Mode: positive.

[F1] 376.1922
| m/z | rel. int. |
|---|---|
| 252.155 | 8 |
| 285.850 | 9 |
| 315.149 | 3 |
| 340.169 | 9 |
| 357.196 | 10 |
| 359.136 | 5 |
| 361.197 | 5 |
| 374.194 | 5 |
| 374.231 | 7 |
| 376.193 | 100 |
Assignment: Composition C15H31NNaO8+; not identified further. This ion alone may not settle the call. Observed at 2.3 min.

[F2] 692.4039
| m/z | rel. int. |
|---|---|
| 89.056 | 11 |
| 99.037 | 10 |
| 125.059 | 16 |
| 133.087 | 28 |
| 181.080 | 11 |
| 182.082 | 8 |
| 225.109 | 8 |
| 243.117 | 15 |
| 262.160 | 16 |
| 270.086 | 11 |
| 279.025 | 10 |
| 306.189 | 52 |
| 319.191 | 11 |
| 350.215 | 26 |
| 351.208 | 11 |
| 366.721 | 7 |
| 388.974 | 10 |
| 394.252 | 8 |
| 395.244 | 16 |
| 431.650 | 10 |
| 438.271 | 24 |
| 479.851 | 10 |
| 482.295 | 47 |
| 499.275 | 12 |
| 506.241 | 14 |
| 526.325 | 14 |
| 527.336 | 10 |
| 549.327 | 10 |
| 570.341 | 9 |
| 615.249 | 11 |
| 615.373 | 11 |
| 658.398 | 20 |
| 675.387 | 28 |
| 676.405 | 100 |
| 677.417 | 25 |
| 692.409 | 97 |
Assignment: Ranked ion formulas (unconfirmed): C37H58NO11+ 0.10. Observed at 3.0 min.

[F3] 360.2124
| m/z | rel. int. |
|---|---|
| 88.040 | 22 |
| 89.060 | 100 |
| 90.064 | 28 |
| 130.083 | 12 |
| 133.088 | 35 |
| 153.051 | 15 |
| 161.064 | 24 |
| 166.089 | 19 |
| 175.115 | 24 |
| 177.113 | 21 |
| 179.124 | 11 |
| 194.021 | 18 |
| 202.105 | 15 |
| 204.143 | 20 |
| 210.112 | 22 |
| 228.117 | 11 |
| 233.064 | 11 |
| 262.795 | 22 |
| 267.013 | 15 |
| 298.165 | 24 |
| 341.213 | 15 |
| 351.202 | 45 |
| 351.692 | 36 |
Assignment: Low-mass fragments fit 89.060 C4H9O2+, 88.040 C3H6NO2+. Possible markers: 89.060 (polyethylene glycol unit). Observed at 3.1 min.

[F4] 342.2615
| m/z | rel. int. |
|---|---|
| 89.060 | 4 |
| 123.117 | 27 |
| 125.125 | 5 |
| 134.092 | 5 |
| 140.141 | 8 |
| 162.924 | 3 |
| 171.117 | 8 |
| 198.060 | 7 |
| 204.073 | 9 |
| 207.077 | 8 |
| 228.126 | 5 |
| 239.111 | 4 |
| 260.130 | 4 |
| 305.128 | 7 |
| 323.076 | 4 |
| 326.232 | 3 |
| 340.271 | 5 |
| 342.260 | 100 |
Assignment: Low-mass fragments fit 140.141 C9H18N+, 89.060 C4H9O2+. Observed at 3.6 min.

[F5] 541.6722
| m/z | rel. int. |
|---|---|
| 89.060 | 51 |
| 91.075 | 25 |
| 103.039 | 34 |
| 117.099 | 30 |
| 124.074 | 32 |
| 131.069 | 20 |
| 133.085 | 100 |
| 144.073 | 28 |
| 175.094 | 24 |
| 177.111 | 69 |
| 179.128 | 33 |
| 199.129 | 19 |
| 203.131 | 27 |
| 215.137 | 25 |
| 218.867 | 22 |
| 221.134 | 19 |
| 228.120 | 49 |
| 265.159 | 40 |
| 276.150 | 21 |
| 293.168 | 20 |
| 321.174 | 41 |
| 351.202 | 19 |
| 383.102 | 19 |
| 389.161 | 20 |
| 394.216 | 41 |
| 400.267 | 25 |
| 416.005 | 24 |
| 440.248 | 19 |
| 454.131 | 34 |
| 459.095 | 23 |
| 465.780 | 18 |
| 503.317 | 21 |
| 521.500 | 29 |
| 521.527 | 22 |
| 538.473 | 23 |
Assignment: Low-mass fragments fit 91.075 C4H11O2+, 89.060 C4H9O2+. Possible markers: 89.060 (polyethylene glycol unit). Observed at 3.8 min.

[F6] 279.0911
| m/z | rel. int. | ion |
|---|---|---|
| 117.076 | 4 |  |
| 159.113 | 3 |  |
| 201.046 | 29 | C12H10OP+ (*P(=O)(c1ccccc1)c1ccccc1) |
| 202.054 | 7 |  |
| 215.178 | 4 |  |
| 216.191 | 3 |  |
| 218.106 | 3 |  |
| 220.055 | 2 |  |
| 233.192 | 3 |  |
| 263.159 | 3 |  |
| 277.181 | 3 |  |
| 277.212 | 2 |  |
| 279.094 | 100 | C18H16OP+ precursor |
Assignment: Likely Triphenylphosphine oxide, O=P(c1ccccc1)(c1ccccc1)c1ccccc1 (C18H15OP, [M+H]+). Observed at 4.5 min.
Ranked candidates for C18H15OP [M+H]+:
- Triphenylphosphine oxide, O=P(c1ccccc1)(c1ccccc1)c1ccccc1, p=84%
- something else, p=16%

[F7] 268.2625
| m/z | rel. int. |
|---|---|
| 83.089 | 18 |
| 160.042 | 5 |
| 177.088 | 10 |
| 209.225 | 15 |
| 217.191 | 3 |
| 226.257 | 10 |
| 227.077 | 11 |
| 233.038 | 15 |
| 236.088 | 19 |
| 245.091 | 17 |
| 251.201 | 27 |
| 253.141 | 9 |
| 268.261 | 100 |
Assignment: Ion formula probably C17H34NO+. This ion alone may not settle the call. Observed at 5.2 min.

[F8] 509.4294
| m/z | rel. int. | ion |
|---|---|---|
| 191.175 | 12 |  |
| 201.141 | 8 |  |
| 219.115 | 8 |  |
| 226.213 | 6 |  |
| 265.181 | 8 | C16H25O3+ |
| 266.180 | 8 |  |
| 266.212 | 100 |  |
| 270.239 | 54 | C16H32NO2+ |
| 271.247 | 14 |  |
| 281.100 | 9 |  |
| 305.229 | 10 |  |
| 307.225 | 13 | C17H32NaO3+ |
| 314.266 | 45 | C18H36NO3+ |
| 315.195 | 8 |  |
| 315.266 | 9 |  |
| 324.208 | 10 |  |
| 325.134 | 7 |  |
| 326.216 | 7 |  |
| 358.295 | 69 | C20H40NO4+ |
| 359.294 | 14 | C19H39N2O4+ |
| 360.307 | 7 | C20H42NO4+ |
| 369.141 | 7 |  |
| 382.263 | 7 |  |
| 391.011 | 6 |  |
| 402.319 | 50 |  |
| 408.164 | 9 |  |
| 411.148 | 7 |  |
| 438.994 | 12 |  |
| 440.422 | 7 |  |
| 446.351 | 12 |  |
| 462.733 | 7 |  |
| 472.184 | 6 |  |
| 472.328 | 9 |  |
| 490.368 | 23 |  |
| 491.369 | 30 |  |
| 507.398 | 9 |  |
Assignment: Ion C28H58N2NaO4+, likely [2M+Na]+ of C14H29NO2; structure open. This ion alone may not settle the call. Observed at 5.4 min.

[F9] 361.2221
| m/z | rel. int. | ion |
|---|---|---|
| 129.018 | 46 | C5H5O4+ |
| 157.009 | 6 |  |
| 185.080 | 100 | C9H13O4+ |
| 186.085 | 4 |  |
| 203.090 | 5 | C9H15O5+ |
| 259.152 | 33 | C13H23O5+ |
| 260.157 | 6 |  |
Assignment: Likely Tributyl citrate, CCCCOC(=O)CC(O)(CC(=O)OCCCC)C(=O)OCCCC (C18H32O7, [M+H]+). Likely class: Carboxylic acids and derivatives. Observed at 6.4 min.
Ranked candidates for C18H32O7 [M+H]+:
- Tributyl citrate, CCCCOC(=O)CC(O)(CC(=O)OCCCC)C(=O)OCCCC, p=84%
- something else, p=16%

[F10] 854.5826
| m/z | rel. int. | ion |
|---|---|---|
| 89.059 | 3 | C4H9O2+ |
| 121.062 | 2 |  |
| 131.071 | 3 | C6H11O3+ |
| 133.086 | 8 | C6H13O3+ |
| 166.093 | 2 |  |
| 175.097 | 5 | C8H15O4+ |
| 175.128 | 2 |  |
| 177.105 | 5 |  |
| 191.108 | 3 | C12H15O2+ |
| 203.137 | 2 |  |
| 209.110 | 2 |  |
| 221.139 | 2 | C10H21O5+ |
| 247.205 | 12 | C17H27O+ |
| 248.211 | 4 |  |
| 253.148 | 2 |  |
| 274.224 | 2 |  |
| 283.112 | 2 | C21H15O+ |
| 287.149 | 2 | C14H23O6+ |
| 291.235 | 11 | C19H31O2+ |
| 292.231 | 5 |  |
| 299.183 | 2 |  |
| 309.185 | 3 | C21H25O2+ |
| 317.249 | 2 | C21H33O2+ |
| 333.240 | 3 | C21H33O3+ |
| 335.255 | 3 | C21H35O3+ |
| 336.263 | 2 |  |
| 441.259 | 3 |  |
| 733.497 | 2 | C35H73O15+ |
| 794.551 | 2 |  |
| 796.405 | 2 |  |
| 808.993 | 2 |  |
| 837.559 | 7 | C43H81O15+ (NH3 lost) |
| 838.548 | 2 | C42H80NO15+ (CH4 lost) |
| 851.542 | 2 |  |
| 852.429 | 2 |  |
| 854.582 | 100 | C43H84NO15+ precursor |
Assignment: Ion formula probably C43H84NO15+. Observed at 6.4 min.

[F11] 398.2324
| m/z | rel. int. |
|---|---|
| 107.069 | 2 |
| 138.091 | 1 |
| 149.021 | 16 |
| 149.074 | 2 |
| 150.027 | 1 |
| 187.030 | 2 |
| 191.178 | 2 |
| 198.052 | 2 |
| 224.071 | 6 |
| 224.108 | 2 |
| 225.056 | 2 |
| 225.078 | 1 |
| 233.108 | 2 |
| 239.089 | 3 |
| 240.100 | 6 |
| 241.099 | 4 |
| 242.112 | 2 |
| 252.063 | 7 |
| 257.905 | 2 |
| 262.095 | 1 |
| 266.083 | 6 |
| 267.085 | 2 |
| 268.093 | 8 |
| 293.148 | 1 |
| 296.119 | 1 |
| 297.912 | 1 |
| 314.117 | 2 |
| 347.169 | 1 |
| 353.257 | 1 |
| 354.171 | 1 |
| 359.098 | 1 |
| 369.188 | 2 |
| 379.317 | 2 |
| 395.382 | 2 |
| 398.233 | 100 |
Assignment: Composition C24H32NO4+; not identified further. Observed at 7.2 min.

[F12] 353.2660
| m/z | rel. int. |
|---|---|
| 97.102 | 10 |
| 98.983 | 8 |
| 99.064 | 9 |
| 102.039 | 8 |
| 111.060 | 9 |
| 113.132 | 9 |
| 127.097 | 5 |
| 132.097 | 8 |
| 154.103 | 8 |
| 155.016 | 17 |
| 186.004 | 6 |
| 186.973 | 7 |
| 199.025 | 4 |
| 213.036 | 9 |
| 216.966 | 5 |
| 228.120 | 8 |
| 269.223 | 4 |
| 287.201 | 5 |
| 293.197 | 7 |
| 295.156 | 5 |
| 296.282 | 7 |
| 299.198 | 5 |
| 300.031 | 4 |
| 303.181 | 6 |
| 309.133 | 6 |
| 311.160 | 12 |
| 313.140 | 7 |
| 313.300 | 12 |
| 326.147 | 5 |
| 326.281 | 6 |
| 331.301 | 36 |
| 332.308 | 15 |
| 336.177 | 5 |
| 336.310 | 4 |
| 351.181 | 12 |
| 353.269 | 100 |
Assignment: Ion formula probably C19H38NaO4+. This ion alone may not settle the call. Observed at 7.3 min.

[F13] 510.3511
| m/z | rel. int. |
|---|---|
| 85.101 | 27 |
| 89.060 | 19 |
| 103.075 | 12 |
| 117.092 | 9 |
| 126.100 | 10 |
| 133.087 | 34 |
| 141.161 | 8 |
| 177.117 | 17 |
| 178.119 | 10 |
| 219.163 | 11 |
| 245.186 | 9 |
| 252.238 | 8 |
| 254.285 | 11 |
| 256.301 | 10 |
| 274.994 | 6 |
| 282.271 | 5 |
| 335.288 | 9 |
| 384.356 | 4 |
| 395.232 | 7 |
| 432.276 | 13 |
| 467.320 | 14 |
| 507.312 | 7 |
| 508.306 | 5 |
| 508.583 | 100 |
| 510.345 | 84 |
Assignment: Low-mass fragments fit 89.060 C4H9O2+, 85.101 C6H13+. Possible markers: 89.060 (polyethylene glycol unit). Observed at 7.5 min.

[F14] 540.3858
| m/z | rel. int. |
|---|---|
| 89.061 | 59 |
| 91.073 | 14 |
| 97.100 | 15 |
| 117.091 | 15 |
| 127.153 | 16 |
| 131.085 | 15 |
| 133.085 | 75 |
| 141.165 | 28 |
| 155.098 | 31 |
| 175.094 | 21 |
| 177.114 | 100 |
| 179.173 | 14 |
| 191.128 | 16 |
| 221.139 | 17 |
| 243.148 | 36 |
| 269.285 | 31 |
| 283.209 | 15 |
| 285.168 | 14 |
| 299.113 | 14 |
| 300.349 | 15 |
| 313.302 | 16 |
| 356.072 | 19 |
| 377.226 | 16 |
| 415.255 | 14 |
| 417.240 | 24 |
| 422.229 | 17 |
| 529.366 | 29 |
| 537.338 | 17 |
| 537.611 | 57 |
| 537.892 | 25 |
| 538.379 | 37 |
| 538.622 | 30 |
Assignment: Ranked ion formulas (unconfirmed): C30H54NO7+ 0.12. Low-mass fragments fit 141.165 C10H21+, 97.100 C7H13+, 89.061 C4H9O2+. Possible markers: 89.061 (polyethylene glycol unit). Observed at 7.7 min.

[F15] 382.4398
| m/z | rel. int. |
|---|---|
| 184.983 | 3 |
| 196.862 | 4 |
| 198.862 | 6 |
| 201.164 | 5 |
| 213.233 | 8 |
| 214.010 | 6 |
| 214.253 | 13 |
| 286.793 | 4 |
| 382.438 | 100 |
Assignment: [M]+ of C26H56N; a weak lead is Didodecyl-dimethylammonium, CCCCCCCCCCCC[N+](C)(C)CCCCCCCCCCCC or something close to it. Observed at 8.1 min.

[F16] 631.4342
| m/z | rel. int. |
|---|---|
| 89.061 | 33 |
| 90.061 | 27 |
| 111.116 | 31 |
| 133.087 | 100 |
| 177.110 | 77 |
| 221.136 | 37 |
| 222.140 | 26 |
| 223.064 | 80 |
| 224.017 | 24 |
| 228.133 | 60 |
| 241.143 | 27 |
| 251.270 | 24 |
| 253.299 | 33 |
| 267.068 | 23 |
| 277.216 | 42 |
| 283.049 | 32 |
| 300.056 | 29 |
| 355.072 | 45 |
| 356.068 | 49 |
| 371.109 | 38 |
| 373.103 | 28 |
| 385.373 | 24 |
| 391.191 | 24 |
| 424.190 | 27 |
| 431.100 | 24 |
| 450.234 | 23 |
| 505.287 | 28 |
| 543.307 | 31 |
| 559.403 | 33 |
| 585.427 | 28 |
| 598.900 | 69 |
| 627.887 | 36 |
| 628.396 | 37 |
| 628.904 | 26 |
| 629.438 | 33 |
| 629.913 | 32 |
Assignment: Neutral losses: CH2O2 to 585.427. Low-mass fragments fit 111.116 C8H15+, 89.061 C4H9O2+. Possible markers: 89.061 (polyethylene glycol unit). Observed at 8.2 min.

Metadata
Mass spectrometer: maXis
Preparation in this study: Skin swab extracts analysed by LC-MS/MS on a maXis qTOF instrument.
Run details: run type: pooled QC
Dataset: skin swabs
Repository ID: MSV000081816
